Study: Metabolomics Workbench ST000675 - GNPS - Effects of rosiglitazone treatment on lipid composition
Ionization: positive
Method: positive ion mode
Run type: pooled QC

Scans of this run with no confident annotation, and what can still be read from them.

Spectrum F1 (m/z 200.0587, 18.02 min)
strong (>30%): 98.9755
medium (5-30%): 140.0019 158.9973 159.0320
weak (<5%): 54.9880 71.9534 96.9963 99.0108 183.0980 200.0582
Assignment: Likely calcium adduct ion: CaC7H14NO3+.

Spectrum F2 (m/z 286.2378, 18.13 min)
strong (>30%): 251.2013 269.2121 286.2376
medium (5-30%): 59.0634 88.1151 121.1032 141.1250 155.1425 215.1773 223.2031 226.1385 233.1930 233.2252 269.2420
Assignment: Tentative formulas, best first: C16H32NO3+, score 0.86. Top candidate: [M+H]+ of C16H31NO3. Assuming C16H32NO3+: main product ions: 269.2121 C16H29O3+, 251.2013 C16H27O2+, 155.1425 C10H19O+. Precursor loses NH3 to 269.2121, H2O + NH3 to 251.2013.

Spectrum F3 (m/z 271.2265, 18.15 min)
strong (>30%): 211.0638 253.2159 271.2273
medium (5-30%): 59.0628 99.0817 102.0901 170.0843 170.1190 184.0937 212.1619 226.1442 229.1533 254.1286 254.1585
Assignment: Ion formula probably C16H31O3+. Some main peaks are unassigned, so the spectrum may be mixed.
